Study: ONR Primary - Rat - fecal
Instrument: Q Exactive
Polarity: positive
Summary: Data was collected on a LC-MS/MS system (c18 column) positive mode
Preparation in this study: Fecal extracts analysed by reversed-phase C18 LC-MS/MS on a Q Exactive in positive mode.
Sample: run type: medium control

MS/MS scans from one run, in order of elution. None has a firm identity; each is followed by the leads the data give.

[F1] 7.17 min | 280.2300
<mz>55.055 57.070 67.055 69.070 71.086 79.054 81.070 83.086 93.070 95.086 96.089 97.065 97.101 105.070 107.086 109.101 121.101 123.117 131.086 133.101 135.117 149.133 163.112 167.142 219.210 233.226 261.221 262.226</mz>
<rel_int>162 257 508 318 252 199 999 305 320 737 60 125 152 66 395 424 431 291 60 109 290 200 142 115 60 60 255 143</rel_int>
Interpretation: By mass alone: 79.054 C6H7+, 71.086 C5H11+, 69.070 C5H9+, 67.055 C5H7+, 57.070 C4H9+, 55.055 C4H7+. Formula: undetermined. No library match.

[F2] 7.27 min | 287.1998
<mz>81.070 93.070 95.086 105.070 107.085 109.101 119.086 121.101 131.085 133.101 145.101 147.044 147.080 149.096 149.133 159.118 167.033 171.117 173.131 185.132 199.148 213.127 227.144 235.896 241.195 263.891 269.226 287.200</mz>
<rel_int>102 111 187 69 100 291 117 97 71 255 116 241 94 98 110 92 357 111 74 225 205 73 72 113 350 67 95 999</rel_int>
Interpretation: The ion is C19H27O2+.
Peak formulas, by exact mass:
287.200 C19H27O2+ precursor
241.195 C18H25+ (loss of CH2O2)
213.127 C15H17O+ (loss of C4H10O)
199.148 C15H19+ (loss of C4H8O2)
185.132 C14H17+
171.117 C13H15+
159.118 C12H15+
149.133 C11H17+
149.096 C10H13O+
147.080 C10H11O+
147.044 C9H7O2+
145.101 C11H13+
133.101 C10H13+
131.085 C10H11+
121.101 C9H13+
119.086 C9H11+
109.101 C8H13+
107.085 C8H11+
105.070 C8H9+
95.086 C7H11+
93.070 C7H9+
81.070 C6H9+

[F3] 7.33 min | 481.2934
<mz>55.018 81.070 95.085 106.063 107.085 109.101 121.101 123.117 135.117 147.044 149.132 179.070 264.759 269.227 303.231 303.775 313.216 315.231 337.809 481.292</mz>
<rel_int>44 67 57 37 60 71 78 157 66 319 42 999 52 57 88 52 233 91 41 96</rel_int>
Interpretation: Ranked ion formulas (unconfirmed): C30H41O5+, score 0.89; C22H45N2O7S+, score 0.11. Under C30H41O5+: main product ions: 315.231 C21H31O2+, 313.216 C21H29O2+, 303.231 C20H31O2+, 269.227 C20H29+, 179.070 C10H11O3+, 149.132 C11H17+, 147.044 C9H7O2+, 135.117 C10H15+, 123.117 C9H15+, 121.101 C9H13+, 109.101 C8H13+, 107.085 C8H11+, 95.085 C7H11+, 81.070 C6H9+, 55.018 C3H3O+. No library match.

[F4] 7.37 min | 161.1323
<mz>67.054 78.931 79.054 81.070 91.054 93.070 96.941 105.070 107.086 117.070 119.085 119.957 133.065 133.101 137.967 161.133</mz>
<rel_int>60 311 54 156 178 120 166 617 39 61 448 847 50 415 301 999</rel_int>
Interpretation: The ion is C12H17+.
Peak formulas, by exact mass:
161.133 C12H17+ precursor
133.101 C10H13+ (loss of C2H4)
119.085 C9H11+ (loss of C3H6)
117.070 C9H9+ (loss of C3H8)
107.086 C8H11+ (loss of C4H6)
105.070 C8H9+ (loss of C4H8)
93.070 C7H9+ (loss of C5H8)
91.054 C7H7+ (loss of C5H10)
81.070 C6H9+ (loss of C6H8)
79.054 C6H7+ (loss of C6H10)
67.054 C5H7+ (loss of C7H10)
Structure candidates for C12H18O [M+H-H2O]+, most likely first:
CC1(C)C2CC=C(C3(O)CC3)C1C2: 6%
2-ethenyl-6-ethylidenebicyclo[2.2.2]octan-2-ol, C=CC1(O)CC2CCC1C(=CC)C2: 6%
none of these: 88%

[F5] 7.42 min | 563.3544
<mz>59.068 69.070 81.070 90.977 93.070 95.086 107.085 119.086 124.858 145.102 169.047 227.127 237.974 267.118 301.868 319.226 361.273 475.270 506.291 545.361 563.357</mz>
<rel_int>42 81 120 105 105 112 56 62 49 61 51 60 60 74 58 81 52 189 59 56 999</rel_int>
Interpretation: Tentative composition C30H52NaO8+.
Peak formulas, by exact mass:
563.357 C30H52NaO8+ precursor
361.273 C23H37O3+
319.226 C20H31O3+
227.127 C12H19O4+
169.047 C6H10NaO4+
145.102 C11H13+
119.086 C9H11+
107.085 C8H11+
95.086 C7H11+
93.070 C7H9+
81.070 C6H9+
69.070 C5H9+

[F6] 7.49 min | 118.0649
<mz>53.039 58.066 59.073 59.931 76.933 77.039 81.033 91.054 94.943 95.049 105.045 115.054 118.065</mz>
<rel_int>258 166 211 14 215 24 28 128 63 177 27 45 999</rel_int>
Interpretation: The ion is C8H8N+.

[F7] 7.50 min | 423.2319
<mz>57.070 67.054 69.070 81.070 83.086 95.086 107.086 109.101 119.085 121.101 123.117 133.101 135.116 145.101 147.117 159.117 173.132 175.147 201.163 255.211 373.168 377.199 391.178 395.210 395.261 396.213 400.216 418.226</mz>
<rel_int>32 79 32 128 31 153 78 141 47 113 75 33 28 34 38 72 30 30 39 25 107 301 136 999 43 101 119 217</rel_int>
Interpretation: By mass alone: 159.117 C12H15+, 123.117 C9H15+, 121.101 C9H13+, 109.101 C8H13+, 107.086 C8H11+, 95.086 C7H11+, 81.070 C6H9+, 67.054 C5H7+. Formula: undetermined. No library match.

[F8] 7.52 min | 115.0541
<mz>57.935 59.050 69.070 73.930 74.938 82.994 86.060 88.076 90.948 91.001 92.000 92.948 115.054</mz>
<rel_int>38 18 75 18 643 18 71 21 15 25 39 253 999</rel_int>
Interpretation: Formula: undetermined. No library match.
